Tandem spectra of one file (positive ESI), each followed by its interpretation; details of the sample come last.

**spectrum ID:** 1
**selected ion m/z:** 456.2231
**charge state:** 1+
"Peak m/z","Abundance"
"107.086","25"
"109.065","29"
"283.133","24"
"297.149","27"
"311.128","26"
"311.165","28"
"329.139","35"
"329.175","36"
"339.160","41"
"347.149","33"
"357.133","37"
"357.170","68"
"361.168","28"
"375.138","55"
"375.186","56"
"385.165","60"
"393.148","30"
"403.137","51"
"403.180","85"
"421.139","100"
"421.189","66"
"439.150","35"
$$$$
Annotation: Ion C22H34NO9+, likely [M+NH4]+ of C22H30O9; structure open. Estimated probability 0.91. RT = 5.4 min.
Annotated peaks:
  385.165 = C22H25O6+ (loss of H9NO3)
  357.170 = C21H25O5+ (loss of CH9NO4)
  357.133 = C20H21O6+ (loss of C2H13NO3)
  347.149 = C19H23O6+
  339.160 = C21H23O4+
  329.175 = C20H25O4+
  329.139 = C19H21O5+
  311.165 = C20H23O3+
  311.128 = C19H19O4+
  297.149 = C19H21O3+
  109.065 = C7H9O+
  107.086 = C8H11+

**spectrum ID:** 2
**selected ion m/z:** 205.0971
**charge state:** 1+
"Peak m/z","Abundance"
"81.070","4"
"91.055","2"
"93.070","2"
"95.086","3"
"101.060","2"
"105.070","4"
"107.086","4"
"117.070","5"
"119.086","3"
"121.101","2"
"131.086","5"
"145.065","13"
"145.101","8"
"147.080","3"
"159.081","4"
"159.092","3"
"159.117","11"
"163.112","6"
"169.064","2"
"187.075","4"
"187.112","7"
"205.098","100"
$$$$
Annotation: Ion C11H13N2O2+, likely [M+H]+ of C11H12N2O2; structure open. Estimated probability 0.73. RT = 5.4 min.
Annotated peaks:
  205.098 = C11H13N2O2+ (precursor)
  159.092 = C10H11N2+ (loss of CH2O2)
  147.080 = C10H11O+ (loss of CH2N2O)
  145.065 = C10H9O+ (loss of CH4N2O)
  131.086 = C10H11+ (loss of CH2N2O2)
  121.101 = C9H13+ (loss of C2N2O2)
  119.086 = C9H11+ (loss of C2H2N2O2)
  117.070 = C9H9+ (loss of C2H4N2O2)
  107.086 = C8H11+ (loss of C3H2N2O2)
  105.070 = C8H9+
  101.060 = C5H9O2+
  95.086 = C7H11+
  93.070 = C7H9+
  91.055 = C7H7+
  81.070 = C6H9+

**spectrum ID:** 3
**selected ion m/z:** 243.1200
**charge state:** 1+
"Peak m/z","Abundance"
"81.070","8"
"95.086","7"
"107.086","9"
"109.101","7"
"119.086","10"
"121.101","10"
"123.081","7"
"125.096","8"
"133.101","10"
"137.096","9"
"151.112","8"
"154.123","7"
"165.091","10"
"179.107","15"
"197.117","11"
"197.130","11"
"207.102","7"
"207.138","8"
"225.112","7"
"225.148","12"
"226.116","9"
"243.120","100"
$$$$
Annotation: Ion C10H20NaO5+, likely [M+Na]+ of C10H20O5; structure open. This ion alone may not settle the call. Estimated probability 0.72. RT = 5.6 min.
Annotated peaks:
  243.120 = C10H20NaO5+ (precursor)
  165.091 = C10H13O2+ (loss of H7NaO3)
  151.112 = C10H15O+ (loss of H5NaO4)
  137.096 = C9H13O+
  133.101 = C10H13+
  125.096 = C8H13O+
  123.081 = C8H11O+
  121.101 = C9H13+
  119.086 = C9H11+
  109.101 = C8H13+
  107.086 = C8H11+
  95.086 = C7H11+
  81.070 = C6H9+

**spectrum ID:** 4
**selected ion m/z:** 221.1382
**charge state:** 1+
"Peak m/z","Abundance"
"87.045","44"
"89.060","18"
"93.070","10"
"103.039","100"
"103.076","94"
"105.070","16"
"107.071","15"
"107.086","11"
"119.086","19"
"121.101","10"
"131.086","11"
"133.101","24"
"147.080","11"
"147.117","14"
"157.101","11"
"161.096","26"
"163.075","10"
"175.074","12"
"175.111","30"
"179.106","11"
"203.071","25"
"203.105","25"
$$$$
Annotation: Ion C10H21O5+, likely [M+H]+ of C10H20O5; structure open. Estimated probability 0.78. RT = 5.6 min.
Annotated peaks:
  131.086 = C10H11+ (loss of H10O5)
  121.101 = C9H13+
  119.086 = C9H11+
  107.086 = C8H11+
  107.071 = C4H11O3+
  105.070 = C8H9+
  103.076 = C5H11O2+
  103.039 = C4H7O3+
  93.070 = C7H9+
  89.060 = C4H9O2+
  87.045 = C4H7O2+

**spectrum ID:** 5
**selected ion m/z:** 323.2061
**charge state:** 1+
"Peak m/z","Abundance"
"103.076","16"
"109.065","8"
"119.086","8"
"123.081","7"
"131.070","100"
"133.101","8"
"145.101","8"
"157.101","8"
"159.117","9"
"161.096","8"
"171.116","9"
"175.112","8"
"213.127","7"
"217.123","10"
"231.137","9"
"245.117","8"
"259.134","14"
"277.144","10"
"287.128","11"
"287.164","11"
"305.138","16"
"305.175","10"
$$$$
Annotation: Best ion formula, uncertain: C15H31O7+. Estimated probability 0.59. RT = 5.6 min.
Annotated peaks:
  175.112 = C12H15O+
  171.116 = C13H15+
  161.096 = C11H13O+
  159.117 = C12H15+
  157.101 = C12H13+
  145.101 = C11H13+
  133.101 = C10H13+
  131.070 = C6H11O3+
  123.081 = C8H11O+
  119.086 = C9H11+
  109.065 = C7H9O+
  103.076 = C5H11O2+

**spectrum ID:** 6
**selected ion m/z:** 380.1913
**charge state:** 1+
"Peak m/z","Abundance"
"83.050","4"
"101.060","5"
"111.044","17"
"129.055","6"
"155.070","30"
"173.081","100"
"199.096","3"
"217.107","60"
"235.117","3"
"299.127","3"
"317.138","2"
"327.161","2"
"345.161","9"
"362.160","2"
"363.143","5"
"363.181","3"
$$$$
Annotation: [M+NH4]+ of C16H26O9, probably O=C(O)CCCCC(=O)OCCOCCOC(=O)CCCCC(=O)O. Class: Carboxylic acids and derivatives. Estimated probability 0.78. RT = 5.6 min.
Structure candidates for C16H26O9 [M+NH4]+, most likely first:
  O=C(O)CCCCC(=O)OCCOCCOC(=O)CCCCC(=O)O (0.78)
  not listed (0.22)
Annotated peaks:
  217.107 = C10H17O5+ (*CCOCCOC(=O)CCCCC(=O)O)
  173.081 = C8H13O4+ (*CCOC(=O)CCCCC(=O)O)
  155.070 = C8H11O3+
  129.055 = C6H9O3+ (*C(=O)CCCCC(=O)O)
  111.044 = C6H7O2+
  101.060 = C5H9O2+ (*CCCCC(=O)O)
  83.050 = C5H7O+

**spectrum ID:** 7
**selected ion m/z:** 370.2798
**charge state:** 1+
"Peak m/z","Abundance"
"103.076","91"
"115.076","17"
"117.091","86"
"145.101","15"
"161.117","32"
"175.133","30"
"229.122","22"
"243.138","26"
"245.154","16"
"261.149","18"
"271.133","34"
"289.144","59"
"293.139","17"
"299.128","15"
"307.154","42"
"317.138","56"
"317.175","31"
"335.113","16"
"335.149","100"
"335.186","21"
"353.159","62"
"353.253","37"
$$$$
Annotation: Ion C17H40NO7+, likely [M+NH4]+ of C17H36O7; structure open. Some main peaks are unassigned, so the spectrum may be mixed. RT = 5.7 min

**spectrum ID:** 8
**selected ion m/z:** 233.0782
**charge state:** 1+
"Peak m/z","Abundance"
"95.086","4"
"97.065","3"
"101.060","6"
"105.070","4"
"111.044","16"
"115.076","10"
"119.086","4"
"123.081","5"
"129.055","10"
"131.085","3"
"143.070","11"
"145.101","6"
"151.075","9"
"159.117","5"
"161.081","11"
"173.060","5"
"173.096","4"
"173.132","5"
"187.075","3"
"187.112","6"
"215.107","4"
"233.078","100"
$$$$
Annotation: Best ion formula, uncertain: C11H14NaO4+. Estimated probability 0.54. RT = 5.7 min.
Annotated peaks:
  233.078 = C11H14NaO4+ (precursor)
  173.060 = C11H9O2+ (loss of H5NaO2)
  161.081 = C7H13O4+ (loss of C4HNa)
  151.075 = C9H11O2+ (loss of C2H3NaO2)
  143.070 = C7H11O3+ (loss of C4H3NaO)
  131.085 = C10H11+
  129.055 = C6H9O3+
  123.081 = C8H11O+
  119.086 = C9H11+
  115.076 = C6H11O2+
  111.044 = C6H7O2+
  105.070 = C8H9+
  101.060 = C5H9O2+
  97.065 = C6H9O+
  95.086 = C7H11+

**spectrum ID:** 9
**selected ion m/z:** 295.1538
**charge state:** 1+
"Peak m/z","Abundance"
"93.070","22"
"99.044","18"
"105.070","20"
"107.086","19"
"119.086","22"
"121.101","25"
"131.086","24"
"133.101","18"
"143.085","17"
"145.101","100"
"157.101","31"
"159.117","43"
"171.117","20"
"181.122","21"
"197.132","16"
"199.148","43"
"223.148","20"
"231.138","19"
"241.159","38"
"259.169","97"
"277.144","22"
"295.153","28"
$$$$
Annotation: Ion C16H23O5+, likely [M+H]+ of C16H22O5; structure open. This scan alone may not settle the call. Estimated probability 0.78. RT = 5.8 min.
Structure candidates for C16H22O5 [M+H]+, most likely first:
  CC1=C(C=O)OC2OC3(C)CCC4C(C)CCC1C24OO3 (0.11)
  CC=C1C(=O)OC2OC3(C)CCC4C(C)CCC1C24OO3 (0.03)
  not listed (0.86)
Annotated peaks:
  295.153 = C16H23O5+ (precursor)
  277.144 = C16H21O4+ (loss of H2O)
  231.138 = C15H19O2+ (loss of CH2O2 + H2O)
  199.148 = C15H19+ (loss of CH4O5)
  197.132 = C15H17+ (loss of CH6O5)
  181.122 = C11H17O2+
  171.117 = C13H15+
  159.117 = C12H15+
  157.101 = C12H13+
  145.101 = C11H13+
  143.085 = C11H11+
  133.101 = C10H13+
  131.086 = C10H11+
  121.101 = C9H13+
  119.086 = C9H11+
  107.086 = C8H11+
  105.070 = C8H9+
  99.044 = C5H7O2+
  93.070 = C7H9+

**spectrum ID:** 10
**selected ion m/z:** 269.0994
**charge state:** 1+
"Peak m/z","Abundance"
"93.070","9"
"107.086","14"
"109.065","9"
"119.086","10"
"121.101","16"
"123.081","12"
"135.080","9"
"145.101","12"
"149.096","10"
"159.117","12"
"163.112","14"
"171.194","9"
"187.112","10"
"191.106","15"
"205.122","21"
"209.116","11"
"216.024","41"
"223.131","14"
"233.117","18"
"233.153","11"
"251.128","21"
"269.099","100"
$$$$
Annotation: Ion formula C11H18NaO6+; adduct and structure open. This ion alone may not settle the call. Estimated probability 0.92. RT = 5.8 min.
Annotated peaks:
  269.099 = C11H18NaO6+ (precursor)
  149.096 = C10H13O+
  135.080 = C9H11O+
  123.081 = C8H11O+
  121.101 = C9H13+
  119.086 = C9H11+
  109.065 = C7H9O+
  107.086 = C8H11+
  93.070 = C7H9+

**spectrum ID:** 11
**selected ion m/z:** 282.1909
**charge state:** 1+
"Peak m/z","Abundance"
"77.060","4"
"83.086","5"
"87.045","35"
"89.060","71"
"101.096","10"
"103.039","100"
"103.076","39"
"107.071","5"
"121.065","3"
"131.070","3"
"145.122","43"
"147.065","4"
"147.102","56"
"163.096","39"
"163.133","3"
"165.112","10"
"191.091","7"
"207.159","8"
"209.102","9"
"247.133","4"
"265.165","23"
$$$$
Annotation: Tentatively 2-[2-[2-(2-butoxyethoxy)ethoxy]ethoxy]acetic acid, CCCCOCCOCCOCCOCC(=O)O (C12H24O6, [M+NH4]+). Class: Carboxylic acids and derivatives. Estimated probability 0.52. RT = 5.8 min.
Structure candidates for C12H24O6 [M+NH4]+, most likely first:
  2-[2-[2-(2-butoxyethoxy)ethoxy]ethoxy]acetic acid, CCCCOCCOCCOCCOCC(=O)O (0.52)
  not listed (0.48)
Annotated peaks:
  265.165 = C12H25O6+ (loss of NH3)
  209.102 = C8H17O6+ (loss of C4H11N)
  207.159 = C10H23O4+ (loss of C2H5NO2)
  165.112 = C7H17O4+
  163.096 = C7H15O4+
  147.102 = C7H15O3+
  147.065 = C6H11O4+
  145.122 = C8H17O2+
  107.071 = C4H11O3+
  103.076 = C5H11O2+
  103.039 = C4H7O3+
  101.096 = C6H13O+
  89.060 = C4H9O2+
  87.045 = C4H7O2+
  83.086 = C6H11+
  77.060 = C3H9O2+

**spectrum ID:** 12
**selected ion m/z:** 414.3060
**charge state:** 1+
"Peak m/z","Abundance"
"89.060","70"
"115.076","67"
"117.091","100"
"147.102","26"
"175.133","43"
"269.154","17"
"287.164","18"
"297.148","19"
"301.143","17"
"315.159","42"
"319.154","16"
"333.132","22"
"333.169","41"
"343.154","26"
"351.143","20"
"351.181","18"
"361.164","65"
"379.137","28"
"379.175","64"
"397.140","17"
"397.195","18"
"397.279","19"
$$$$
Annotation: Ion C19H44NO8+, likely [M+NH4]+ of C19H40O8; structure open. Some main peaks are unassigned, so the spectrum may be mixed. RT = 5.8 min

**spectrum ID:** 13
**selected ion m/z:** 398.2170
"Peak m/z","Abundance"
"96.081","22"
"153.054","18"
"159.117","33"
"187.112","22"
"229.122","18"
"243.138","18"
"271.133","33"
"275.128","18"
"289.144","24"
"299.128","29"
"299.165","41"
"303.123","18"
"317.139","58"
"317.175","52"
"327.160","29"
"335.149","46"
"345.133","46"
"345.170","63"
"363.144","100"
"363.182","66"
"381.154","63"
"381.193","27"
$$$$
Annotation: Ion formula C20H32NO7+; adduct and structure open. Estimated probability 1.00. RT = 5.9 min.
Annotated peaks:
  363.182 = C20H27O6+ (loss of H2O + NH3)
  345.170 = C20H25O5+ (loss of 2 H2O + NH3)
  335.149 = C18H23O6+ (loss of C2H9NO)
  327.160 = C20H23O4+ (loss of H9NO3)
  317.175 = C19H25O4+ (loss of CH7NO3)
  317.139 = C18H21O5+ (loss of C2H11NO2)
  303.123 = C17H19O5+ (loss of C3H13NO2)
  299.165 = C19H23O3+ (loss of CH9NO4)
  299.128 = C18H19O4+ (loss of C2H13NO3)
  289.144 = C17H21O4+
  271.133 = C17H19O3+
  187.112 = C13H15O+
  159.117 = C12H15+
  153.054 = C8H9O3+

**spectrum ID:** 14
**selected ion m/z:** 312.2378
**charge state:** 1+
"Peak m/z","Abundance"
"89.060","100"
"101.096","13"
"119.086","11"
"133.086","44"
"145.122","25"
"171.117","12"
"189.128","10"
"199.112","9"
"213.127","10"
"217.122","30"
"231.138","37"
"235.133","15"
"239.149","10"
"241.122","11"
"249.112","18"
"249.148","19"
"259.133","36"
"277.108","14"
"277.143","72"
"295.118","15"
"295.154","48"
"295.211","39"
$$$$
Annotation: Ion C14H34NO6+, likely [M+NH4]+ of C14H30O6; structure open. Some main peaks are unassigned, so the spectrum may be mixed. RT = 5.9 min

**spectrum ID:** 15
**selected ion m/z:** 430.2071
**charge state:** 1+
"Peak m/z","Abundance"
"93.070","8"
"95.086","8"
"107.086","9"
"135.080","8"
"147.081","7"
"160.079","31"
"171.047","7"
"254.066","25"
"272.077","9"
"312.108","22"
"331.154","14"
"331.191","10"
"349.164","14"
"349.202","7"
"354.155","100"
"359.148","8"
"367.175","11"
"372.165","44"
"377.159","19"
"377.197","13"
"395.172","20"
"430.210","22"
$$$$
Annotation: Ion formula C20H32NO9+; adduct and structure open. This scan alone may not settle the call. Estimated probability 0.94. RT = 6.0 min.
Annotated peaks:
  430.210 = C20H32NO9+ (precursor)
  372.165 = C17H26NO8+ (loss of C3H6O)
  367.175 = C19H27O7+ (loss of CH5NO2)
  354.155 = C17H24NO7+ (loss of C3H8O2)
  349.164 = C19H25O6+ (loss of CH7NO3)
  331.154 = C19H23O5+ (loss of CH9NO4)
  312.108 = C14H18NO7+
  272.077 = C11H14NO7+
  254.066 = C11H12NO6+
  147.081 = C10H11O+
  135.080 = C9H11O+
  107.086 = C8H11+
  95.086 = C7H11+
  93.070 = C7H9+

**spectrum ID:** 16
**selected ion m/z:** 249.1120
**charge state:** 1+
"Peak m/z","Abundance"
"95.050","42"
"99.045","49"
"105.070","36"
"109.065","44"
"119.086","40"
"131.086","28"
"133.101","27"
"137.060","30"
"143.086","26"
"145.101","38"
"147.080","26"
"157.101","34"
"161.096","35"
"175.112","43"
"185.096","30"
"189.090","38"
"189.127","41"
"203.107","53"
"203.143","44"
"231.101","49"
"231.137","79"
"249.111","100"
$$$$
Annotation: Ion formula C14H17O4+; adduct and structure open. Estimated probability 0.99. RT = 6.0 min.
Annotated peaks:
  249.111 = C14H17O4+ (precursor)
  231.101 = C14H15O3+ (loss of H2O)
  203.107 = C13H15O2+ (loss of CH2O2)
  189.090 = C12H13O2+ (loss of C2H4O2)
  185.096 = C13H13O+ (loss of CH2O2 + H2O)
  175.112 = C12H15O+ (loss of C2H2O3)
  161.096 = C11H13O+ (loss of C3H4O3)
  157.101 = C12H13+ (loss of C2H4O4)
  147.080 = C10H11O+
  145.101 = C11H13+
  143.086 = C11H11+
  137.060 = C8H9O2+
  133.101 = C10H13+
  131.086 = C10H11+
  119.086 = C9H11+
  109.065 = C7H9O+
  105.070 = C8H9+
  99.045 = C5H7O2+
  95.050 = C6H7O+

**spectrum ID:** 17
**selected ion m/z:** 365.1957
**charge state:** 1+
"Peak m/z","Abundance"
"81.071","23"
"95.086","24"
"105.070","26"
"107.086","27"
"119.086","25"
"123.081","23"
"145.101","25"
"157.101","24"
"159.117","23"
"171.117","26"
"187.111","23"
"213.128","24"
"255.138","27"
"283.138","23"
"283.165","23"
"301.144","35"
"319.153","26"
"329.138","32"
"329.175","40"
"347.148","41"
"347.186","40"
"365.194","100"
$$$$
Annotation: Ion C20H29O6+, likely [M+H]+ of C20H28O6; structure open. Estimated probability 0.86. RT = 6.1 min.
Annotated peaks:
  365.194 = C20H29O6+ (precursor)
  347.186 = C20H27O5+ (loss of H2O)
  329.175 = C20H25O4+ (loss of 2 H2O)
  319.153 = C18H23O5+ (loss of C2H6O)
  301.144 = C18H21O4+ (loss of C2H8O2)
  255.138 = C17H19O2+
  213.128 = C15H17O+
  187.111 = C13H15O+
  171.117 = C13H15+
  159.117 = C12H15+
  157.101 = C12H13+
  145.101 = C11H13+
  123.081 = C8H11O+
  119.086 = C9H11+
  107.086 = C8H11+
  105.070 = C8H9+
  95.086 = C7H11+
  81.071 = C6H9+

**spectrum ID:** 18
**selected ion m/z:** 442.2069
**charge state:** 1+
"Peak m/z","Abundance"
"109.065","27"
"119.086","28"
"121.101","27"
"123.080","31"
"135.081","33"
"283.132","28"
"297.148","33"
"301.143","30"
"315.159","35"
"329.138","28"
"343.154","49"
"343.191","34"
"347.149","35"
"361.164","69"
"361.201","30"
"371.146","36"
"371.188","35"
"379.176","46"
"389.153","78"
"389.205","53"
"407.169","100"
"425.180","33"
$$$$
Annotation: Ion formula C21H32NO9+; adduct and structure open. Estimated probability 1.00. RT = 6.1 min.
Annotated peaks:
  425.180 = C21H29O9+ (loss of NH3)
  389.205 = C18H31NO8+•
  379.176 = C20H27O7+ (loss of CH5NO2)
  347.149 = C19H23O6+ (loss of C2H9NO3)
  343.154 = C20H23O5+ (loss of CH9NO4)
  329.138 = C19H21O5+
  315.159 = C19H23O4+
  301.143 = C18H21O4+
  297.148 = C19H21O3+
  135.081 = C9H11O+
  123.080 = C8H11O+
  121.101 = C9H13+
  119.086 = C9H11+
  109.065 = C7H9O+

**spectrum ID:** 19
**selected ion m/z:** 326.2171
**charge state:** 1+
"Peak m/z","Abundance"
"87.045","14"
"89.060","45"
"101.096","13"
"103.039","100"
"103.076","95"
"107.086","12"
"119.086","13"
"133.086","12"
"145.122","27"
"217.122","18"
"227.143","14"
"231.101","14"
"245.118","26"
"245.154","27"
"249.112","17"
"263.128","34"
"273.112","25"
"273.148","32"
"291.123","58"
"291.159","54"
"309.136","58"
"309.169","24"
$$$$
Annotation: Ion C14H32NO7+, likely [M+NH4]+ of C14H28O7; structure open. Some main peaks are unassigned, so the spectrum may be mixed. RT = 6.1 min

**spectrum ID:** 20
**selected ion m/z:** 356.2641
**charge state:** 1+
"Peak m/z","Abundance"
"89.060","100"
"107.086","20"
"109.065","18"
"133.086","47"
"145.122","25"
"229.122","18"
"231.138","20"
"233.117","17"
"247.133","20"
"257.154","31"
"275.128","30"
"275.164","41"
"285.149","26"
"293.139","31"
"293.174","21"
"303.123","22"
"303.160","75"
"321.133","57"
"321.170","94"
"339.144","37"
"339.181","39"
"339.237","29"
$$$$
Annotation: Ion C16H38NO7+, likely [M+NH4]+ of C16H34O7; structure open. Some main peaks are unassigned, so the spectrum may be mixed. RT = 6.1 min

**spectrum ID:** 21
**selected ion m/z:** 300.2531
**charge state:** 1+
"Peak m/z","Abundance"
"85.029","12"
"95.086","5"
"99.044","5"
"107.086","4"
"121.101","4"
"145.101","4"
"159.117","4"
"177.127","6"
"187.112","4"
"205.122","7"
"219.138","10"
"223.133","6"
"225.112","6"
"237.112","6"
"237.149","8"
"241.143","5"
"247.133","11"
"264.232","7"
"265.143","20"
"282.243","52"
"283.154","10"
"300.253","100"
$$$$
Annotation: Ion formula C17H34NO3+; adduct and structure open. RT = 6.1 min

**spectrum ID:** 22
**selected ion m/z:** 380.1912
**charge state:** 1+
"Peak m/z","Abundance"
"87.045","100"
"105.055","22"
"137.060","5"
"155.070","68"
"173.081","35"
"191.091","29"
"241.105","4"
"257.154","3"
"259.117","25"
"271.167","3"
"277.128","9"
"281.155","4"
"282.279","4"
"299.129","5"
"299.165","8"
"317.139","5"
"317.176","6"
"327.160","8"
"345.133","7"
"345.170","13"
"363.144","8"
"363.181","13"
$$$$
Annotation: Tentatively CC(O)CC(=O)OC(C)CC(=O)OC(C)CC(=O)OC(C)CC(=O)O (C16H26O9, [M+NH4]+). Class: Carboxylic acids and derivatives. Estimated probability 0.69. RT = 6.2 min.
Structure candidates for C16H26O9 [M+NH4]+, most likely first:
  CC(O)CC(=O)OC(C)CC(=O)OC(C)CC(=O)OC(C)CC(=O)O (0.69)
  not listed (0.31)
Annotated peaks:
  277.128 = C12H21O7+
  259.117 = C12H19O6+
  191.091 = C8H15O5+
  173.081 = C8H13O4+
  155.070 = C8H11O3+
  137.060 = C8H9O2+
  105.055 = C4H9O3+
  87.045 = C4H7O2+

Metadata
Source given for the study: environmental samples
Instrument: Q Exactive
This injection: material: seawater dissolved organic matter; depth (m): 12.1; setting: nearshore; method: C18 reverse phase, Q Exactive; extract: solid phase extraction (PPL), methanol elution
Data set: DOM samples from Aruba 2019
Tags: dissolved organic matter
